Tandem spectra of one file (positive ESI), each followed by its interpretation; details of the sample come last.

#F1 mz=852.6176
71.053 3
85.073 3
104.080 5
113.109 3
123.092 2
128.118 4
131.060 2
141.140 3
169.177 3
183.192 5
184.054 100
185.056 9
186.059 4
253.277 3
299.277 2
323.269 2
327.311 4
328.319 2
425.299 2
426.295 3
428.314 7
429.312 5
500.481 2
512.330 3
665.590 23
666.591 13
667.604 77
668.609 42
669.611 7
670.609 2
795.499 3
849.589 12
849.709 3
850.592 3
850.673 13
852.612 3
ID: Tentative composition C48H87NO9P+. Observed at 8.4 min.

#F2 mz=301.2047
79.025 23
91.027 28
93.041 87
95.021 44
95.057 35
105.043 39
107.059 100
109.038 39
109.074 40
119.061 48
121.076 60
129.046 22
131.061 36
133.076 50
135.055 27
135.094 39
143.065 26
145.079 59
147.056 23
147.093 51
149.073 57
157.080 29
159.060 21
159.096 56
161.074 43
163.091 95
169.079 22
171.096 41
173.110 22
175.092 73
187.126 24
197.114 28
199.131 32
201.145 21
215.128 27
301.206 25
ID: No formula scored well. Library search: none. Observed at 8.4 min.

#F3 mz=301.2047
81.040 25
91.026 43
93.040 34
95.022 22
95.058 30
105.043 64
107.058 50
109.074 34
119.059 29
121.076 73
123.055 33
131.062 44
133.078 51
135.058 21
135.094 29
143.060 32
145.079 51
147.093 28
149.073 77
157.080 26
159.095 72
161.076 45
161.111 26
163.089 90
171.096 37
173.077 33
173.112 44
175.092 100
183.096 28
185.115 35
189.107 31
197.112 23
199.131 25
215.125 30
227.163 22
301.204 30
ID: No formula scored well. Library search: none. Observed at 8.4 min.

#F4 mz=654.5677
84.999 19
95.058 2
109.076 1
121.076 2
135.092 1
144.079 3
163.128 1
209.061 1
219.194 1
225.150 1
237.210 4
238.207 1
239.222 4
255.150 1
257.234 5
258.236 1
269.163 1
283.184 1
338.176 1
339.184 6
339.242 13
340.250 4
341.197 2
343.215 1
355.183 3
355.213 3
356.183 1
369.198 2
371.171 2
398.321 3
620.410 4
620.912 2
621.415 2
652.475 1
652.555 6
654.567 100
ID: Low-mass fragments fit 135.092 C8H11N2+, 121.076 C7H9N2+, 109.076 C6H9N2+. No formula scored well. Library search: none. Observed at 8.5 min.

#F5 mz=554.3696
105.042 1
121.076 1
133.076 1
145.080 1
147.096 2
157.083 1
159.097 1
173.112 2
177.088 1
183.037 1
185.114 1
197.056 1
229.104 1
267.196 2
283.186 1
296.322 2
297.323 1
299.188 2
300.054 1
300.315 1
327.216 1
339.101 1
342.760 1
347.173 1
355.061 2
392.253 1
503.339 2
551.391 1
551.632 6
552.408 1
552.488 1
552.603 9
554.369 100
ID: Low-mass fragments fit 121.076 C7H9N2+. No formula scored well. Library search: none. Observed at 8.6 min.

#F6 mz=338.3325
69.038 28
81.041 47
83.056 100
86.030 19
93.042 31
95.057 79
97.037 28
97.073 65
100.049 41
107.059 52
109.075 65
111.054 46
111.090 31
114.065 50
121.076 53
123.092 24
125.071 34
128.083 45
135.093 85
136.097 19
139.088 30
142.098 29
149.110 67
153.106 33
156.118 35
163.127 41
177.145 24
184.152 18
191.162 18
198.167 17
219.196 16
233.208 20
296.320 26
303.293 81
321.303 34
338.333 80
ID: Low-mass fragments fit 125.071 C6H9N2O+, 123.092 C7H11N2+, 121.076 C7H9N2+. No formula scored well. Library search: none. Observed at 8.7 min.

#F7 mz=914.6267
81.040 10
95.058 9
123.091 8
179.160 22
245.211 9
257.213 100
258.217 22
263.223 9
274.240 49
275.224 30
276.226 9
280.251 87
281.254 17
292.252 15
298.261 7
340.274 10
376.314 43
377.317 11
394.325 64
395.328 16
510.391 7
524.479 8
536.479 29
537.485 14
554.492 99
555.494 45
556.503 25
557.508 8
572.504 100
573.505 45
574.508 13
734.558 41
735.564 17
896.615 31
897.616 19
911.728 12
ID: Neutral losses: H2O to 896.615. Low-mass fragments fit 123.091 C7H11N2+. No formula scored well. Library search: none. Observed at 8.7 min.

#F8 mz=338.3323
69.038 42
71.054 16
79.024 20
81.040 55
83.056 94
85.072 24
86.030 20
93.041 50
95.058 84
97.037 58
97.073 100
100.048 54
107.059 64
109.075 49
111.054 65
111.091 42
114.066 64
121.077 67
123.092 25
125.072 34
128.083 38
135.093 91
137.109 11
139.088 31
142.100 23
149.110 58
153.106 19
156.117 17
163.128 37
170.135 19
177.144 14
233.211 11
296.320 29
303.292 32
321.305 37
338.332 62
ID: Neutral losses: NH3 to 321.305, C2H2O to 296.320. Low-mass fragments fit 123.092 C7H11N2+, 121.077 C7H9N2+, 114.066 C4H8N3O+. No formula scored well. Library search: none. Observed at 8.7 min.

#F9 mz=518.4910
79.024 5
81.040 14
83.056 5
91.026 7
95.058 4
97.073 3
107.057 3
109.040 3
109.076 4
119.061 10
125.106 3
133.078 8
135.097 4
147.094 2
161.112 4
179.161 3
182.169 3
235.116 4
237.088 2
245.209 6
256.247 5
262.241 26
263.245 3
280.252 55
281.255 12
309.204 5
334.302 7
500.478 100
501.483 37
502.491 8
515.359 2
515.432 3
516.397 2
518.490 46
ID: Neutral losses: H2O to 500.478. Low-mass fragments fit 119.061 C7H7N2+. No formula scored well. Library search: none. Observed at 9.0 min.

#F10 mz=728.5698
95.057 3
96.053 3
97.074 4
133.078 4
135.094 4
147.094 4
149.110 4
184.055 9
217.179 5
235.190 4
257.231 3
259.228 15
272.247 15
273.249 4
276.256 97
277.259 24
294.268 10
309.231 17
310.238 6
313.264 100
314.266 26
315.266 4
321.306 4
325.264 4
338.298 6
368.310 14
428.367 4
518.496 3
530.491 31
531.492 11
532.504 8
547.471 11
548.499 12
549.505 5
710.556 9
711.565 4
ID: Tentative composition C41H78NO9+. A better scan would help confirm this. Observed at 9.2 min.

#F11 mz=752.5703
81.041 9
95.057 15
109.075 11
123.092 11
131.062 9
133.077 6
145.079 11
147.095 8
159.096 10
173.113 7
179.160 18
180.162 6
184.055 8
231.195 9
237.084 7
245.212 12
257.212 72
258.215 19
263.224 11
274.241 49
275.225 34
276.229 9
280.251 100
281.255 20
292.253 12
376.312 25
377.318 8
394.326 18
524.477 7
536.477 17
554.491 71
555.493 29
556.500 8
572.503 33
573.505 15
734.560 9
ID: Tentative composition C43H78NO9+. This ion alone may not settle the call. Observed at 9.3 min.

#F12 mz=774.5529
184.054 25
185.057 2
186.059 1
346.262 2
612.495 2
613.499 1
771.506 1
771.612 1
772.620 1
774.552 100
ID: Tentative composition C43H77NNaO9+. A better scan would help confirm this. Observed at 9.3 min.

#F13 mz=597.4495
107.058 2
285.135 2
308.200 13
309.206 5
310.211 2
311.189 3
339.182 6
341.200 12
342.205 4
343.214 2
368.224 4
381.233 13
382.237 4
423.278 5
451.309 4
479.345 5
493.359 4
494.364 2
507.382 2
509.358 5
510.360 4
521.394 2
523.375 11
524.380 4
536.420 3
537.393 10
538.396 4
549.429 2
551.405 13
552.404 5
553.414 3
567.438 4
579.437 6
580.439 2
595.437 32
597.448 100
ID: Neutral losses: H2O to 579.437, CH2O to 567.438. No formula scored well. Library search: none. Observed at 9.3 min.

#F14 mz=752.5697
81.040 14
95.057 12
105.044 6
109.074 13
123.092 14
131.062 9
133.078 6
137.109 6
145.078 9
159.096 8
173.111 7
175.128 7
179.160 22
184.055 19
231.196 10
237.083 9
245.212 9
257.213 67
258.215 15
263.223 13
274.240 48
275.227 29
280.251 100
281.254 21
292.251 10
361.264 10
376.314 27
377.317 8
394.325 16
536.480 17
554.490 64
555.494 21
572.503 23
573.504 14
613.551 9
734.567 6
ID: Tentative composition C43H78NO9+. This ion alone may not settle the call. Observed at 9.3 min.

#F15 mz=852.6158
71.054 6
85.072 12
91.025 4
95.058 4
99.091 6
113.107 7
127.123 10
128.120 7
141.140 6
154.989 4 C6H4O3P+
155.157 5
161.113 4
169.175 4
184.055 57
185.059 6
253.274 7
323.259 4 C20H35O3+
341.271 4
383.367 5 C28H47+
415.313 10
426.296 4
428.310 6
533.258 3
665.585 39
666.585 25
667.602 100 C45H79O3+
668.607 61
669.616 11 C45H81O3+
687.483 7
848.723 8
849.618 4
849.670 5
849.721 9
850.575 6
850.661 10
850.736 11
ID: Tentative composition C48H87NO9P+. (p = 0.52). Observed at 9.5 min.

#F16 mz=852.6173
85.072 15
86.075 4
97.072 3
99.091 4
113.106 4
127.123 5
128.118 6
131.061 3
147.097 3
154.992 3
161.111 4
184.054 50
185.057 3
243.195 4 C14H27O3+
253.275 3
291.299 3
309.304 5
338.296 4
390.326 5
415.316 5
425.297 6
428.307 7
575.205 3
665.587 29 C45H77O3+
666.588 17
667.603 100 C45H79O3+
668.608 54
669.604 10 C41H81O6+
687.472 3
689.486 4
848.693 3
849.578 4
849.715 8
850.573 3
850.725 7
852.627 12
ID: Tentative composition C48H87NO9P+. (p = 0.52). Observed at 9.6 min.

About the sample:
Species: Sarcophyton trocheliophorum
Instrument: maXis
Setting: Turtle Cove
Material: soft coral crude extract
Method: C18 reverse phase, ESI positive, maXis
Latitude and longitude as deposited: 7.08 N, 134.26 E
Extract: dichloromethane-methanol (1:1)
Dataset: Sarcophyton coral samples from Palau
